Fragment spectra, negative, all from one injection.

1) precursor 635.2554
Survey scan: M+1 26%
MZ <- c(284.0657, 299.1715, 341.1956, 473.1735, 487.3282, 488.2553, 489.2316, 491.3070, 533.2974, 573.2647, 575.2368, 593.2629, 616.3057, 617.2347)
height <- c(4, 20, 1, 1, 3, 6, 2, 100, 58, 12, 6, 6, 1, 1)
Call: Tentative formulas, best first: C23H48N4O10PS2- (89% of fragment height). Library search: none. RT 51.3 min. Energy setting: 35.

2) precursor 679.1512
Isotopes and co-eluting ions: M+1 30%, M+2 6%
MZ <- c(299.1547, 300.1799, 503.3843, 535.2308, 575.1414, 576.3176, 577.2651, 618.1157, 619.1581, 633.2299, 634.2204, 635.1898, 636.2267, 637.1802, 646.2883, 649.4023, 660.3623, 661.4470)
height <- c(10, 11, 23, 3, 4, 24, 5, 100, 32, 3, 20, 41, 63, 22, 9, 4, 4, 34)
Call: Tentative composition C30H31O18-. This scan alone may not settle the call. Much of the strong signal is not assigned to this ion. RT 51.1 min. Energy setting: 35.

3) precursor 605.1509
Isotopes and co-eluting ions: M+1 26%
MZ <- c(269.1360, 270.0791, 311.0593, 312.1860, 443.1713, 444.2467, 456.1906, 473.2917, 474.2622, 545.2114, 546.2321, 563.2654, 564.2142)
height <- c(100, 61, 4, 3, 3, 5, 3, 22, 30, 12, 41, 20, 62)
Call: Tentative composition C28H29O15-. This scan alone may not settle the call. Much of the strong signal is not assigned to this ion. RT 51.1 min. Energy setting: 35.

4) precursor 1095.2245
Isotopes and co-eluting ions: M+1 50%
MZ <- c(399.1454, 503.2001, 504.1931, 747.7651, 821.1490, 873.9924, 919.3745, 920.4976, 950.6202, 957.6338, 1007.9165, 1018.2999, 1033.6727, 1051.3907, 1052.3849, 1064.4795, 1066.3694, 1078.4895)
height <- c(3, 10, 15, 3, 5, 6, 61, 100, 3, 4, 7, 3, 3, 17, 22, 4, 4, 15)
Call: Tentative composition C50H47O28-. Much of the strong signal is not assigned to this ion. RT 51.2 min. Energy setting: 35.

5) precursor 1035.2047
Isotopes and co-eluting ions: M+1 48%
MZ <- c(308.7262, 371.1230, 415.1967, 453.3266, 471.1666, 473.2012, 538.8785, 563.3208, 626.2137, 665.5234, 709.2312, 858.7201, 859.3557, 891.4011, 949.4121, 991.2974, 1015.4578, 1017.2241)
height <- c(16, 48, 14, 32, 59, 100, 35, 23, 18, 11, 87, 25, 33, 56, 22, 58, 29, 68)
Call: Tentative composition C48H43O26-. Much of the strong signal is not assigned to this ion. RT 51.0 min. Energy setting: 35.

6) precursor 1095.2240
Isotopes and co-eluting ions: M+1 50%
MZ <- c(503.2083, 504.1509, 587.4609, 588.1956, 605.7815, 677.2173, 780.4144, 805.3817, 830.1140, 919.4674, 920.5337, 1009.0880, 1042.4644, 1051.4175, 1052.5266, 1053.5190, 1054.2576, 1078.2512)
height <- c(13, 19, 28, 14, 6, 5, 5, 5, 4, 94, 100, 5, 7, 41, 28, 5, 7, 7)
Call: Tentative composition C50H47O28-. Much of the strong signal is not assigned to this ion. RT 51.3 min. Energy setting: 35.

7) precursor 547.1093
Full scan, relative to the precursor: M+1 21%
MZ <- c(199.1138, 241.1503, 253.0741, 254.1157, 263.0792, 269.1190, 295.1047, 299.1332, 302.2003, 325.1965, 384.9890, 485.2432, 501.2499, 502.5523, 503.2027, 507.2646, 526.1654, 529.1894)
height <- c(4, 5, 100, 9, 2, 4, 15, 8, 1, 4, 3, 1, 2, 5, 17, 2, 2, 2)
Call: Tentative composition C25H23O14-. This scan alone may not settle the call. RT 51.5 min. Energy setting: 35.

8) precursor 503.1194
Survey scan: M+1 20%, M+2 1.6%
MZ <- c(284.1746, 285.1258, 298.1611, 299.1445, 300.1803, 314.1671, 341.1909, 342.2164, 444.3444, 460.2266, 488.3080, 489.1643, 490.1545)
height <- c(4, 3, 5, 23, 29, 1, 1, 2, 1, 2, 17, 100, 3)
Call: Composition C24H23O12-; not identified further. This scan alone may not settle the call. Much of the strong signal is not assigned to this ion. RT 51.5 min. Energy setting: 35.

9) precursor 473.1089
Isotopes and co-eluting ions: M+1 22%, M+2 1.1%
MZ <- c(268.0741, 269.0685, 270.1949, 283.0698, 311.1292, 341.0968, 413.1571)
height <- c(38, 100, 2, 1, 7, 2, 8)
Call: Composition C23H21O11-; not identified further. This scan alone may not settle the call. RT 50.9 min. Energy setting: 35.

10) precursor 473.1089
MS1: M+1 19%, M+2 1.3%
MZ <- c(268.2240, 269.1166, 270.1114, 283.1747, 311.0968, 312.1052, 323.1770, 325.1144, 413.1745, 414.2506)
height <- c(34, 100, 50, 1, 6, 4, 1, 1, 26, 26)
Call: Composition C23H21O11-; not identified further. This scan alone may not settle the call. RT 51.1 min. Energy setting: 35.

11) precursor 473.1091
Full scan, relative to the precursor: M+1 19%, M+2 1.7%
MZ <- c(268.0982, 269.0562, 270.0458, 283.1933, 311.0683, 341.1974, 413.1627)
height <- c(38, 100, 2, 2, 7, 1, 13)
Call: Composition C23H21O11-; not identified further. This scan alone may not settle the call. Much of the strong signal is not assigned to this ion. RT 51.0 min. Energy setting: 35.

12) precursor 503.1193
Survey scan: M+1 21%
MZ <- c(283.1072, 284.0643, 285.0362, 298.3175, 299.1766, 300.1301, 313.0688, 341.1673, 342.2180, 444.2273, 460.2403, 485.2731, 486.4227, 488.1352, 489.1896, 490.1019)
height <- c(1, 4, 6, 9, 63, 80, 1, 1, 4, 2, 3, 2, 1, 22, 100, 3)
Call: Composition C24H23O12-; not identified further. This scan alone may not settle the call. Much of the strong signal is not assigned to this ion. RT 51.5 min. Energy setting: 35.

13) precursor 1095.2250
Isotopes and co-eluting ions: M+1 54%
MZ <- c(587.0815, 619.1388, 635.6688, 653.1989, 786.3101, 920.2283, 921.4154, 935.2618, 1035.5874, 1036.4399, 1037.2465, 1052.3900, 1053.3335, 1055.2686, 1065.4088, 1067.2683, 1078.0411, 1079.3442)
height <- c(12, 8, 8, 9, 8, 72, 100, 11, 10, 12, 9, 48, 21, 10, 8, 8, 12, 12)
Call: Tentative composition C50H47O28-. Much of the strong signal is not assigned to this ion. RT 51.4 min. Energy setting: 35.

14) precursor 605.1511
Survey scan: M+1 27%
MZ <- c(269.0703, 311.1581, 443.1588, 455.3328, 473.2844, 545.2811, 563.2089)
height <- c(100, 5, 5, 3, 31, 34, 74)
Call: Tentative composition C28H29O15-. Much of the strong signal is not assigned to this ion. RT 51.0 min. Energy setting: 35.

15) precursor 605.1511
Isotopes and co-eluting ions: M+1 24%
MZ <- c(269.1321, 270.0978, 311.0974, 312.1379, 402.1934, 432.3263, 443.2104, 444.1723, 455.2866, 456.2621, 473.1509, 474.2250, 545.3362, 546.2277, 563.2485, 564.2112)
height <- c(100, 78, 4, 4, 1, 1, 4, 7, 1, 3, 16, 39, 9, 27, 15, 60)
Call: Tentative composition C28H29O15-. This scan alone may not settle the call. RT 51.1 min. Energy setting: 35.

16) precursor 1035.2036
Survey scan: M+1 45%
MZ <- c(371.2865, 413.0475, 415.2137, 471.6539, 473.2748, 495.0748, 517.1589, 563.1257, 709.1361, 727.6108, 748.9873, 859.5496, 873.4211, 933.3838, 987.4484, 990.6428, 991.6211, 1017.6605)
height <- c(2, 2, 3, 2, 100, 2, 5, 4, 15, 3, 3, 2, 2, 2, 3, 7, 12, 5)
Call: Tentative composition C48H43O26-. RT 50.9 min. Energy setting: 35.

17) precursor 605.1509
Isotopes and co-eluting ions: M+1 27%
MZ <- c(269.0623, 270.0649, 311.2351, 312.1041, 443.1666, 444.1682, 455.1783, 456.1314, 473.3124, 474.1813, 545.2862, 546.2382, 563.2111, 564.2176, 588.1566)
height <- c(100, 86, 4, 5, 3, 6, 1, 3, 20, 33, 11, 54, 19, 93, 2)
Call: Tentative composition C28H29O15-. Much of the strong signal is not assigned to this ion. RT 51.0 min. Energy setting: 35.

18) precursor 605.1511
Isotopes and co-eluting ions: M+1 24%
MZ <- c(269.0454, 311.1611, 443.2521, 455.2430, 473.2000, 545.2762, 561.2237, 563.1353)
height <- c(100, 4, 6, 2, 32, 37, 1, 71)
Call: Tentative composition C28H29O15-. RT 51.3 min. Energy setting: 35.

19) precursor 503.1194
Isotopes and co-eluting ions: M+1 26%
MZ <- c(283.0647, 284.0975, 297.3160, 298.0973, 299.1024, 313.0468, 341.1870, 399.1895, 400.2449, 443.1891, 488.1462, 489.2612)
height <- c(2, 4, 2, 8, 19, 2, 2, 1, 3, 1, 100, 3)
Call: Composition C24H23O12-; not identified further. This scan alone may not settle the call. Much of the strong signal is not assigned to this ion. RT 51.1 min. Energy setting: 35.

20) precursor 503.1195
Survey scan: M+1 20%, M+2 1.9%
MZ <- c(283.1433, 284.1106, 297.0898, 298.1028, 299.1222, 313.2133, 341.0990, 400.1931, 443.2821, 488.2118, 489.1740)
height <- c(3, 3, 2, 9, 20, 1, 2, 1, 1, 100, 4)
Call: Composition C24H23O12-; not identified further. This scan alone may not settle the call. Much of the strong signal is not assigned to this ion. RT 51.2 min. Energy setting: 35.

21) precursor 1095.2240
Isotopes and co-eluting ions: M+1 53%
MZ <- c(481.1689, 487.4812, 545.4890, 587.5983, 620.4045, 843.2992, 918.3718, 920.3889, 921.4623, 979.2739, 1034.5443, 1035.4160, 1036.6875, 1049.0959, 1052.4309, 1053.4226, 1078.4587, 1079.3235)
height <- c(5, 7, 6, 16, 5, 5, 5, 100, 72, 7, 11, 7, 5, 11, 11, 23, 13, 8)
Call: Tentative composition C50H47O28-. Much of the strong signal is not assigned to this ion. RT 51.3 min. Energy setting: 35.

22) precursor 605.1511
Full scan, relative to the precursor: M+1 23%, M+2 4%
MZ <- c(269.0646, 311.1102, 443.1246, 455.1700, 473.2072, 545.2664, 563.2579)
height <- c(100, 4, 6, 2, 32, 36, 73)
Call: Composition C28H29O15-; not identified further. This scan alone may not settle the call. Much of the strong signal is not assigned to this ion. RT 50.9 min. Energy setting: 35.

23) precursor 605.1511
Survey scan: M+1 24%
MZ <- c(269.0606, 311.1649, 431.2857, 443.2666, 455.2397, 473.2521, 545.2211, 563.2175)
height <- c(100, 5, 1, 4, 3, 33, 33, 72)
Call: Composition C28H29O15-; not identified further. This scan alone may not settle the call. Much of the strong signal is not assigned to this ion. RT 51.4 min. Energy setting: 35.

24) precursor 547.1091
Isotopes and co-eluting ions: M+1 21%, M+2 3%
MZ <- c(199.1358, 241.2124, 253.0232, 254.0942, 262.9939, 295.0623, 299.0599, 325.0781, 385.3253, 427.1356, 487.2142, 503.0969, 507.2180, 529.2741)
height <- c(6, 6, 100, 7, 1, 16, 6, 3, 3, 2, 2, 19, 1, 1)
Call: Tentative composition C25H23O14-. This scan alone may not settle the call. Much of the strong signal is not assigned to this ion. RT 51.5 min. Energy setting: 35.

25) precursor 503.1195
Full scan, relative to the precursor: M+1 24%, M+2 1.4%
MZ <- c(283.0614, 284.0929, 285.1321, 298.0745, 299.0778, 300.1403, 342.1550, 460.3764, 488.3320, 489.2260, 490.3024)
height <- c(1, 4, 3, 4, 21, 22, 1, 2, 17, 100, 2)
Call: Composition C24H23O12-; not identified further. This scan alone may not settle the call. Much of the strong signal is not assigned to this ion. RT 51.4 min. Energy setting: 35.

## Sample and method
Listed for the study as a whole: Petroselinum crispum, blank sample
Instrument: LTQ-FT (Thermo Fisher Scientific)
Sample metadata: organism: Petroselinum crispum; treatment: greenhouse grown, 34S labeled; tissue: shoot; cultivar: Paramount
Data set: LC-MS analysis of parsley
Accession: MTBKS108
